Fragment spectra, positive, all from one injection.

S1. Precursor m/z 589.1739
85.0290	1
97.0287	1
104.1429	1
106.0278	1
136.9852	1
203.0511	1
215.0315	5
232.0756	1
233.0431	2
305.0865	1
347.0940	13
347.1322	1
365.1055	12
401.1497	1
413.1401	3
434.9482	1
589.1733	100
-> Likely formula C23H34O16 ([M+Na]+, ion C23H34NaO16+). Estimated probability 0.97. Elutes at 2.6 min.
Fragment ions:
- m/z 589.1733 C23H34NaO16+ (precursor)
- m/z 365.1055 C12H22NaO11+
- m/z 347.1322 C13H24NaO9+
- m/z 305.0865 C12H17O9+
- m/z 233.0431 C10H10NaO5+
- m/z 215.0315 C10H8NaO4+
- m/z 136.9852 C4H2NaO4+
- m/z 97.0287 C5H5O2+
- m/z 85.0290 C4H5O2+

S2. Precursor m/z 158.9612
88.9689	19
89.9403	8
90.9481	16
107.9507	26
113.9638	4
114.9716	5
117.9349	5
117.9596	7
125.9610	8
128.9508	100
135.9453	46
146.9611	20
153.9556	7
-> Reads as inorganic or metal-containing ion. Estimated probability 0.80. Elutes at 2.6 min.

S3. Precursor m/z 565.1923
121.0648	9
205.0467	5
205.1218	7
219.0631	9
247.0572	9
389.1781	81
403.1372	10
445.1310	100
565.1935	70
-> Small ions: 121.0648 C8H9O+. Elutes at 2.6 min.

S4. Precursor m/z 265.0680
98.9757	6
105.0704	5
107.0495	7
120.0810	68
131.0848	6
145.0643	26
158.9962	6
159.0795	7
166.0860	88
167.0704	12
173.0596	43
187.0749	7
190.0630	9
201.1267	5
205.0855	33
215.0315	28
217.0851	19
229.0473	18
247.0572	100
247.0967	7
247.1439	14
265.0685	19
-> Losses from the precursor: H2O to 247.0572, 2 H2O to 229.0473. Small ions: 167.0704 C9H11O3+, 107.0495 C7H7O+, 105.0704 C8H9+. Tentative formulas, best first: C9H17N2O3S2+ 0.25. Elutes at 2.6 min.

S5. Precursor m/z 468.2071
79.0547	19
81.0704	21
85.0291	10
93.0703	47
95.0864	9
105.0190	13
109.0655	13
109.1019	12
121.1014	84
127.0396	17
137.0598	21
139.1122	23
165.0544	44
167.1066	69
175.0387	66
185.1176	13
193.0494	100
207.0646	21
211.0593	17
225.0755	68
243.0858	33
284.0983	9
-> Likely formula C19H30O12 ([M+NH4]+, ion C19H34NO12+). Estimated probability 0.78. Elutes at 2.6 min.
Fragment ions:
- m/z 284.0983 C9H18NO9+
- m/z 243.0858 C11H15O6+
- m/z 225.0755 C11H13O5+
- m/z 207.0646 C11H11O4+
- m/z 193.0494 C10H9O4+
- m/z 185.1176 C10H17O3+
- m/z 175.0387 C10H7O3+
- m/z 167.1066 C10H15O2+
- m/z 165.0544 C9H9O3+
- m/z 139.1122 C9H15O+
- m/z 137.0598 C8H9O2+
- m/z 127.0396 C6H7O3+
- m/z 121.1014 C9H13+
- m/z 109.1019 C8H13+
- m/z 109.0655 C7H9O+
- m/z 105.0190 C3H5O4+
- m/z 95.0864 C7H11+
- m/z 93.0703 C7H9+
- m/z 85.0291 C4H5O2+
- m/z 81.0704 C6H9+
- m/z 79.0547 C6H7+

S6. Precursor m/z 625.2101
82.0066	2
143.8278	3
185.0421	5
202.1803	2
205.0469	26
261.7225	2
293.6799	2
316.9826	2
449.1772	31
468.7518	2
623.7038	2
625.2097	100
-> Likely formula C27H38O15 ([M+Na]+, ion C27H38NaO15+). Estimated probability 0.88. Elutes at 2.6 min.
Fragment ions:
- m/z 625.2097 C27H38NaO15+ (precursor)
- m/z 205.0469 C9H10NaO4+
- m/z 185.0421 C6H10NaO5+

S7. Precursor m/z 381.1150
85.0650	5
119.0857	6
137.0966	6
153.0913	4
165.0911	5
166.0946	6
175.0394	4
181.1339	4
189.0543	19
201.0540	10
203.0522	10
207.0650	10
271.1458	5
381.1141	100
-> Ion formula probably C16H22NaO9+. Estimated probability 0.71. Elutes at 2.7 min.
Fragment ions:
- m/z 381.1141 C16H22NaO9+ (precursor)
- m/z 207.0650 C11H11O4+
- m/z 203.0522 C6H12NaO6+
- m/z 201.0540 C12H9O3+
- m/z 189.0543 C11H9O3+
- m/z 175.0394 C10H7O3+
- m/z 165.0911 C10H13O2+
- m/z 153.0913 C9H13O2+
- m/z 137.0966 C9H13O+
- m/z 119.0857 C9H11+
- m/z 85.0650 C5H9O+

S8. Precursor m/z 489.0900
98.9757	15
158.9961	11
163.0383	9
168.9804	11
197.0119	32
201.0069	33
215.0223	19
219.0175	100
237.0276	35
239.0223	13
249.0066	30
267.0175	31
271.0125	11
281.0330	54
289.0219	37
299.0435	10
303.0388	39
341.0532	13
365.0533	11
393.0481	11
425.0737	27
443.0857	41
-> Reads as metal adduct ion. Estimated probability 0.58. Elutes at 2.7 min.

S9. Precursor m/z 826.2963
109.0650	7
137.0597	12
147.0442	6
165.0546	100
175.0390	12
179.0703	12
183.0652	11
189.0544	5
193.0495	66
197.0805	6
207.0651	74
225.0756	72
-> Likely formula C34H48O22 ([M+NH4]+, ion C34H52NO22+). Class: Prenol lipids. Estimated probability 0.90. Elutes at 2.7 min.
Fragment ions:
- m/z 225.0756 C11H13O5+
- m/z 207.0651 C11H11O4+
- m/z 197.0805 C10H13O4+
- m/z 193.0495 C10H9O4+
- m/z 189.0544 C11H9O3+
- m/z 183.0652 C9H11O4+
- m/z 179.0703 C10H11O3+
- m/z 175.0390 C10H7O3+
- m/z 165.0546 C9H9O3+
- m/z 147.0442 C9H7O2+
- m/z 137.0597 C8H9O2+
- m/z 109.0650 C7H9O+

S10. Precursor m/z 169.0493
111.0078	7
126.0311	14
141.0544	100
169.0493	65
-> [M+H]+ of C8H8O4; best candidate, uncertain: 2,6-Dimethoxyquinone, COC1=CC(=O)C=C(OC)C1=O. Estimated probability 0.58. Elutes at 2.7 min.
Fragment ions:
- m/z 169.0493 C8H9O4+ (precursor)
- m/z 141.0544 C7H9O3+ (loss of CO)
- m/z 126.0311 C6H6O3+•
- m/z 111.0078 C5H3O3+ (loss of C3H6O)
Candidates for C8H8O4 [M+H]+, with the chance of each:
- 2,6-Dimethoxyquinone, COC1=CC(=O)C=C(OC)C1=O: 0.58
- 3-methoxy-6-methylcyclohex-5-ene-1,2,4-trione, COC1C(=O)C=C(C)C(=O)C1=O: 0.06
- not listed: 0.36

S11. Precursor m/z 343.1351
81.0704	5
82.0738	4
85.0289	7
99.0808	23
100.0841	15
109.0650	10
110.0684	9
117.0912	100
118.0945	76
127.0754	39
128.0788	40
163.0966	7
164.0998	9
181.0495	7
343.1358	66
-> Likely formula C14H24O8 ([M+Na]+, ion C14H24NaO8+). Estimated probability 0.70. Elutes at 2.7 min.
Fragment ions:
- m/z 343.1358 C14H24NaO8+ (precursor)
- m/z 181.0495 C9H9O4+
- m/z 163.0966 C7H15O4+
- m/z 127.0754 C7H11O2+
- m/z 117.0912 C6H13O2+
- m/z 109.0650 C7H9O+
- m/z 99.0808 C6H11O+
- m/z 85.0289 C4H5O2+
- m/z 81.0704 C6H9+

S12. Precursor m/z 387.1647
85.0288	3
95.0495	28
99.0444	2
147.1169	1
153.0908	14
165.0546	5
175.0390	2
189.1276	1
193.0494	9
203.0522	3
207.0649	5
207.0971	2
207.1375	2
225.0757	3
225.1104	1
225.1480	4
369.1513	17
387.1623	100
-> Small ions: 99.0444 C5H7O2+, 95.0495 C6H7O+, 85.0288 C4H5O2+. Elutes at 2.7 min.

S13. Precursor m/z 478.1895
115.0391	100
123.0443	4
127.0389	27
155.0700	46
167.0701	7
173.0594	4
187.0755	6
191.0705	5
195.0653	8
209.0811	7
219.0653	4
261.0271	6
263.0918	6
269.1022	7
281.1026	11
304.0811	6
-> Small ions: 155.0700 C8H11O3+, 127.0389 C6H7O3+, 115.0391 C5H7O3+. Tentative formulas, best first: C24H32NO7S+ 0.32. Elutes at 2.8 min.

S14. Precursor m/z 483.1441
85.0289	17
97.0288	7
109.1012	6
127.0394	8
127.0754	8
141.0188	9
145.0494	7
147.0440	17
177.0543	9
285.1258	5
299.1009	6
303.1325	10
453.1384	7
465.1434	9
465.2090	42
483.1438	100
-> Small ions: 141.0188 C6H5O4+, 127.0754 C7H11O2+, 127.0394 C6H7O3+, 109.1012 C8H13+, 97.0288 C5H5O2+, 85.0289 C4H5O2+. Elutes at 2.8 min.

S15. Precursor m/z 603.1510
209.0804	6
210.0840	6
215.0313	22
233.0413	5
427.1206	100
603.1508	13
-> Ion formula probably C23H32NaO17+. A better scan would help confirm this. Estimated probability 0.60. Elutes at 2.8 min.
Fragment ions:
- m/z 603.1508 C23H32NaO17+ (precursor)
- m/z 427.1206 C17H24NaO11+
- m/z 233.0413 C10H10NaO5+
- m/z 215.0313 C10H8NaO4+
- m/z 209.0804 C11H13O4+

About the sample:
Species: Stachytarpheta cayennensis
Instrument: Q Exactive
Material: plant
Method: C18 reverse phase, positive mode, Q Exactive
Latitude and longitude as deposited: 21.62 N, 158.01 W
Extract: methanol-water (4:1)
Data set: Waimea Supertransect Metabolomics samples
